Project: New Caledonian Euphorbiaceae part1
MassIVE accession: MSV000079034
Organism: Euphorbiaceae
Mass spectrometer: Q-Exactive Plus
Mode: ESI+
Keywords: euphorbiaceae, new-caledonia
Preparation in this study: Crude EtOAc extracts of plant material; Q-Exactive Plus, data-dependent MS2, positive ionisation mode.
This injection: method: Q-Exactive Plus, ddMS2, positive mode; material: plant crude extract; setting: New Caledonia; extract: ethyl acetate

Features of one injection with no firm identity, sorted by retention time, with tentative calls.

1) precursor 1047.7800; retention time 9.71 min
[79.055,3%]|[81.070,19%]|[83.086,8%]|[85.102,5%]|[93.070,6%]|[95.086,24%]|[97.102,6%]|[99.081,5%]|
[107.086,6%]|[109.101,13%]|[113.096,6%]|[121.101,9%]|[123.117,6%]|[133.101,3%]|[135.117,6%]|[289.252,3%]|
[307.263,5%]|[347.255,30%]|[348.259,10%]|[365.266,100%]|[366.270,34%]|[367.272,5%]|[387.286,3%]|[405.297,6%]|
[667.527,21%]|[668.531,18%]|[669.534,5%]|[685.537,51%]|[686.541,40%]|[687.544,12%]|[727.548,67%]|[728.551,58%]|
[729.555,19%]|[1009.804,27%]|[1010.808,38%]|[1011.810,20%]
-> Low-mass fragments fit 109.101 C8H13+, 107.086 C8H11+, 97.102 C7H13+, 95.086 C7H11+, 93.070 C7H9+, 85.102 C6H13+, 83.086 C6H11+, 81.070 C6H9+. No formula scored well. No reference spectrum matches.

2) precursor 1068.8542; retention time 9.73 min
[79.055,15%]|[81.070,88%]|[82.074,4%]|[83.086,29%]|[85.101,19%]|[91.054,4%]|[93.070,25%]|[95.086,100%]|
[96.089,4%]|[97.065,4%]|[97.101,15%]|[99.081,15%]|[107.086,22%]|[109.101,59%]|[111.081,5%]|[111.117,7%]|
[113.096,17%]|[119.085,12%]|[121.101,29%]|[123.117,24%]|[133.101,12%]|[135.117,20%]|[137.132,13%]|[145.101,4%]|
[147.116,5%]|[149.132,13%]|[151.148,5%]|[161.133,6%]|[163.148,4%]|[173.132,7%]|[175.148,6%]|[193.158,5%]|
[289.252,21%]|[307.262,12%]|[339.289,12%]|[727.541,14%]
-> Low-mass fragments fit 173.132 C13H17+, 161.133 C12H17+, 149.132 C11H17+, 137.132 C10H17+, 119.085 C9H11+, 111.117 C8H15+, 109.101 C8H13+, 107.086 C8H11+, 97.101 C7H13+, 95.086 C7H11+, 93.070 C7H9+, 85.101 C6H13+, 83.086 C6H11+, 81.070 C6H9+, 79.055 C6H7+. No formula scored well. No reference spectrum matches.

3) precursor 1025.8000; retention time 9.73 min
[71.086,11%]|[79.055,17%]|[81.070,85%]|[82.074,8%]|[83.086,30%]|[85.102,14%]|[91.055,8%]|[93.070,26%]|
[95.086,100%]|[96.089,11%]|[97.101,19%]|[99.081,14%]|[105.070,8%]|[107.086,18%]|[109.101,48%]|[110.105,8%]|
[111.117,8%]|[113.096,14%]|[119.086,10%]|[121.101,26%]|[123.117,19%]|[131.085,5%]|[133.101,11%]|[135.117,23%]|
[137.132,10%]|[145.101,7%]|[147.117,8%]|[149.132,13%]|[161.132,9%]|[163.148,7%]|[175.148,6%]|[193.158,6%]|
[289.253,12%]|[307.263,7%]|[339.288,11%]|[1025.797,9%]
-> Low-mass fragments fit 163.148 C12H19+, 161.132 C12H17+, 149.132 C11H17+, 137.132 C10H17+, 131.085 C10H11+, 119.086 C9H11+, 113.096 C7H13O+, 111.117 C8H15+, 109.101 C8H13+, 107.086 C8H11+, 105.070 C8H9+, 97.101 C7H13+, 95.086 C7H11+, 93.070 C7H9+, 91.055 C7H7+, 85.102 C6H13+, 83.086 C6H11+, 81.070 C6H9+, 79.055 C6H7+, 71.086 C5H11+. No formula scored well. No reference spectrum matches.

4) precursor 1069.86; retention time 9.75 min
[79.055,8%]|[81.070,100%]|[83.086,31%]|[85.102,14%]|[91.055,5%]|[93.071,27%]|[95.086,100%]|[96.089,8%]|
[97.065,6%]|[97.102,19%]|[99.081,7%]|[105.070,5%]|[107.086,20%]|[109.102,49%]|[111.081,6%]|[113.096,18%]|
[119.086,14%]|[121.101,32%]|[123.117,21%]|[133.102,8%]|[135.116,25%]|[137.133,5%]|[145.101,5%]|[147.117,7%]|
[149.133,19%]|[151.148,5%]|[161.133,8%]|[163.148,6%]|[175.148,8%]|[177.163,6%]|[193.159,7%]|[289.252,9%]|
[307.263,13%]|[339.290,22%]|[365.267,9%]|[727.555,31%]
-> Low-mass fragments fit 163.148 C12H19+, 161.133 C12H17+, 151.148 C11H19+, 149.133 C11H17+, 119.086 C9H11+, 113.096 C7H13O+, 109.102 C8H13+, 107.086 C8H11+, 99.081 C6H11O+, 97.102 C7H13+, 97.065 C6H9O+, 95.086 C7H11+, 93.071 C7H9+, 85.102 C6H13+, 83.086 C6H11+, 81.070 C6H9+, 79.055 C6H7+. No formula scored well. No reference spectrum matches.

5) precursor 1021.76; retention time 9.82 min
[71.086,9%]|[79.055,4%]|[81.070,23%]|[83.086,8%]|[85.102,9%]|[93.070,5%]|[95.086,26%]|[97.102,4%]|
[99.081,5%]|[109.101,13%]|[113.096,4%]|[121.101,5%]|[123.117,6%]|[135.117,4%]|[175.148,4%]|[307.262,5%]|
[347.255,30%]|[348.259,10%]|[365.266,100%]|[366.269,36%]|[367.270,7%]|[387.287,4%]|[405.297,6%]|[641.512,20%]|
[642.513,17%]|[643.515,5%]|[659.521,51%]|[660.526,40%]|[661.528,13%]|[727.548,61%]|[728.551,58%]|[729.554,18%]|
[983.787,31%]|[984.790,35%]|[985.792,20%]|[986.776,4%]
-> Low-mass fragments fit 109.101 C8H13+, 95.086 C7H11+, 85.102 C6H13+, 83.086 C6H11+, 81.070 C6H9+, 71.086 C5H11+. No formula scored well. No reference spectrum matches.

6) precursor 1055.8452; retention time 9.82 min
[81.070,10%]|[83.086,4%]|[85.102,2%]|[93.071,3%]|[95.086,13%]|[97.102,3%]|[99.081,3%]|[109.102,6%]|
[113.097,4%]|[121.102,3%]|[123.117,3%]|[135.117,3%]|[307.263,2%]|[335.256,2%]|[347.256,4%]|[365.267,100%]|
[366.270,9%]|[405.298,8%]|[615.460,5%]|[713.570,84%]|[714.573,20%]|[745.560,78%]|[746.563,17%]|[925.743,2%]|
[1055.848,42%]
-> Low-mass fragments fit 109.102 C8H13+, 95.086 C7H11+, 81.070 C6H9+. No formula scored well. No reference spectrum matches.

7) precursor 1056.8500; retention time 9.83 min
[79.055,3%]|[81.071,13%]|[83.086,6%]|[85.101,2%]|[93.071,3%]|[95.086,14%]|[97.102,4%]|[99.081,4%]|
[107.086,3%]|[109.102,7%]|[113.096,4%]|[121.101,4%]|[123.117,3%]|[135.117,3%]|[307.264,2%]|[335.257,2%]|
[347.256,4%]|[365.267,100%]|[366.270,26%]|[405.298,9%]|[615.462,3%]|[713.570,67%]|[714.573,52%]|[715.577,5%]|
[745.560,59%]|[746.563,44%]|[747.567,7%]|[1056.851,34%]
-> Low-mass fragments fit 109.102 C8H13+, 95.086 C7H11+, 83.086 C6H11+, 81.071 C6H9+. No formula scored well. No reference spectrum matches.

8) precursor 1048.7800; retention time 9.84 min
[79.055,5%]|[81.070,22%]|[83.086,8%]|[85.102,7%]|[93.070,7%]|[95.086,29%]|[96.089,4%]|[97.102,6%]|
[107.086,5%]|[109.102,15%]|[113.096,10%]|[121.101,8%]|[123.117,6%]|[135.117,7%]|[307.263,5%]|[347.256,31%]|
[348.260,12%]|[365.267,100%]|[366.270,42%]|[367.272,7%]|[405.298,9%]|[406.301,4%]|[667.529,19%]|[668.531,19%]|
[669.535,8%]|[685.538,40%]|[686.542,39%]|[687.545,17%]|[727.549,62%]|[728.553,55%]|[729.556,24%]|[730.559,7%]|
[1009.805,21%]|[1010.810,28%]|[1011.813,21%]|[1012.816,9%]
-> Low-mass fragments fit 109.102 C8H13+, 107.086 C8H11+, 97.102 C7H13+, 95.086 C7H11+, 93.070 C7H9+, 85.102 C6H13+, 83.086 C6H11+, 81.070 C6H9+. No formula scored well. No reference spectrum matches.

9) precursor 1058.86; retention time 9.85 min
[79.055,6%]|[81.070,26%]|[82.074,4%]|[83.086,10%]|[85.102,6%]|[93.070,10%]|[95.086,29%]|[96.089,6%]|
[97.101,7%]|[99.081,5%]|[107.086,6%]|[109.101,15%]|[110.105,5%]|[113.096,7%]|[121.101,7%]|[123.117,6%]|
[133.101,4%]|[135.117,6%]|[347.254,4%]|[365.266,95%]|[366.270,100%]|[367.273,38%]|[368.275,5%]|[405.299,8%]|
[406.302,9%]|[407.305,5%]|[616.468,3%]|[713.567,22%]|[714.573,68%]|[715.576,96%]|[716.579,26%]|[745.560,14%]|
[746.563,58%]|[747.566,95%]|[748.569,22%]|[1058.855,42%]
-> Low-mass fragments fit 109.101 C8H13+, 107.086 C8H11+, 99.081 C6H11O+, 97.101 C7H13+, 95.086 C7H11+, 93.070 C7H9+, 85.102 C6H13+, 83.086 C6H11+, 81.070 C6H9+, 79.055 C6H7+. No formula scored well. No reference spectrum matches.

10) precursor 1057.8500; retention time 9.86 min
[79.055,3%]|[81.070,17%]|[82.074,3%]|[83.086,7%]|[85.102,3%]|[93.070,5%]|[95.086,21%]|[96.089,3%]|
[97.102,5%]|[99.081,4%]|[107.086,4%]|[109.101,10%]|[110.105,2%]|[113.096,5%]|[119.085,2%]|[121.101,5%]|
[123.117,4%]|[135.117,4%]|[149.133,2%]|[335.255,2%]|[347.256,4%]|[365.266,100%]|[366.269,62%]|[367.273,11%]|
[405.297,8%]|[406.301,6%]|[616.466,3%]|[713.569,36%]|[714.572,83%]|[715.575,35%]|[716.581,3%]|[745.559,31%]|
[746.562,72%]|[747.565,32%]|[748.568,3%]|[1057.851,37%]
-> Low-mass fragments fit 109.101 C8H13+, 97.102 C7H13+, 95.086 C7H11+, 83.086 C6H11+, 81.070 C6H9+. No formula scored well. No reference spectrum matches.

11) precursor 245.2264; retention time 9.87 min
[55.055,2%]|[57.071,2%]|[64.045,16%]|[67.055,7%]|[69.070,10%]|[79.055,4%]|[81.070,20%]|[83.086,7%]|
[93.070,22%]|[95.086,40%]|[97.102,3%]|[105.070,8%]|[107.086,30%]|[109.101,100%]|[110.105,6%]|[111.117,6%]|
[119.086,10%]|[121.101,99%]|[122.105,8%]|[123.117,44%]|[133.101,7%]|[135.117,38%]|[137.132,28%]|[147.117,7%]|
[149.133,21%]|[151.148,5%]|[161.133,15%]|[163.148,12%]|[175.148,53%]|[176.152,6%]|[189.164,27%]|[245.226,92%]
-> Low-mass fragments fit 163.148 C12H19+, 161.133 C12H17+, 151.148 C11H19+, 149.133 C11H17+, 137.132 C10H17+, 119.086 C9H11+, 111.117 C8H15+, 109.101 C8H13+, 107.086 C8H11+, 105.070 C8H9+, 95.086 C7H11+, 93.070 C7H9+, 83.086 C6H11+, 81.070 C6H9+, 69.070 C5H9+, 67.055 C5H7+. No formula scored well. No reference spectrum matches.

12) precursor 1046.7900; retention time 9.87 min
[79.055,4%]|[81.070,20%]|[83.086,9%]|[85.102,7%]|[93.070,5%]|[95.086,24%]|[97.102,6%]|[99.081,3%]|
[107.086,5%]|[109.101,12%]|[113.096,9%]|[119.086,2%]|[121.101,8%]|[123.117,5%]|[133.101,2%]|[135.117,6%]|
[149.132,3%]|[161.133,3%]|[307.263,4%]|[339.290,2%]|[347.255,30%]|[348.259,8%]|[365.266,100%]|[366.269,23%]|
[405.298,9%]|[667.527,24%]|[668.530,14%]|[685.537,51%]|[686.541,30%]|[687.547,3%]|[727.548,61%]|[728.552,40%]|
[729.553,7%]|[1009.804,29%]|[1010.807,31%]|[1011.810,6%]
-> Low-mass fragments fit 109.101 C8H13+, 97.102 C7H13+, 95.086 C7H11+, 93.070 C7H9+, 85.102 C6H13+, 83.086 C6H11+, 81.070 C6H9+. No formula scored well. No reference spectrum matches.

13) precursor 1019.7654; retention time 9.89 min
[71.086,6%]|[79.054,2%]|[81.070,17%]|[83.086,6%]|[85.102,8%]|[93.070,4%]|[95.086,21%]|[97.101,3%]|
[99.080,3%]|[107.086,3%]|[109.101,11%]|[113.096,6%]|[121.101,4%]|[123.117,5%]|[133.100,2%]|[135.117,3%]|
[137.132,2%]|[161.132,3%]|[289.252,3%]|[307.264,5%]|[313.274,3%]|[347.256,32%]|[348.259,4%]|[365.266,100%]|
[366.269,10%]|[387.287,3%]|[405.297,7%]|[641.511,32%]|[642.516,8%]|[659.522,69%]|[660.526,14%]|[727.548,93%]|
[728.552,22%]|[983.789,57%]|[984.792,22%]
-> Low-mass fragments fit 109.101 C8H13+, 95.086 C7H11+, 85.102 C6H13+, 83.086 C6H11+, 81.070 C6H9+, 71.086 C5H11+. No formula scored well. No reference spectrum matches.

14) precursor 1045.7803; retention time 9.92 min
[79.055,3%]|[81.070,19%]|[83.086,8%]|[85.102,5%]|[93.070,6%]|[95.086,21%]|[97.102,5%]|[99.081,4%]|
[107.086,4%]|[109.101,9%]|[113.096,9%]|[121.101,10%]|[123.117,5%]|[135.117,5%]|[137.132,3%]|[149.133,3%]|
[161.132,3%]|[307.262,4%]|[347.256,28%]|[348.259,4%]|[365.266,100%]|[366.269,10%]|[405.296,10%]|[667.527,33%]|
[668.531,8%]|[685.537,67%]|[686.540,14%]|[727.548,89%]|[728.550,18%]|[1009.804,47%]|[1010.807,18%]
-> Low-mass fragments fit 109.101 C8H13+, 97.102 C7H13+, 95.086 C7H11+, 93.070 C7H9+, 83.086 C6H11+, 81.070 C6H9+. No formula scored well. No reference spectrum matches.

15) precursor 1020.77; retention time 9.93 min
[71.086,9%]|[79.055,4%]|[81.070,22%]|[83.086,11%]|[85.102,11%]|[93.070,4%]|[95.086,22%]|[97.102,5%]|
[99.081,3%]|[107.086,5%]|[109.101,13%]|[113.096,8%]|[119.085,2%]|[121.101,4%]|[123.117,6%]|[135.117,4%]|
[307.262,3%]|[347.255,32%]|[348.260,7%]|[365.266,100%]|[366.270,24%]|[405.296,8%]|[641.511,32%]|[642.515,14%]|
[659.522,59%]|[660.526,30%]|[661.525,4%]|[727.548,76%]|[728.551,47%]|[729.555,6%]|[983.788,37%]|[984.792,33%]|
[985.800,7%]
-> Low-mass fragments fit 109.101 C8H13+, 95.086 C7H11+, 85.102 C6H13+, 83.086 C6H11+, 81.070 C6H9+, 71.086 C5H11+. No formula scored well. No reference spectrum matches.

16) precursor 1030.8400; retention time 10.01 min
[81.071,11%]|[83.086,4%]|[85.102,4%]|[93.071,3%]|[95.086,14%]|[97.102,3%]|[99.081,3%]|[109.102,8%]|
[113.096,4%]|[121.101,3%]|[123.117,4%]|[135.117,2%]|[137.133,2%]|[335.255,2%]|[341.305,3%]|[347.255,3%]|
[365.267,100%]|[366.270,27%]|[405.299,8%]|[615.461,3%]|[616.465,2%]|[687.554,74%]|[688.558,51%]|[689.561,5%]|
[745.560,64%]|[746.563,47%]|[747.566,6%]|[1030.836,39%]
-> Best ion formula, uncertain: C61H114NaO10+.
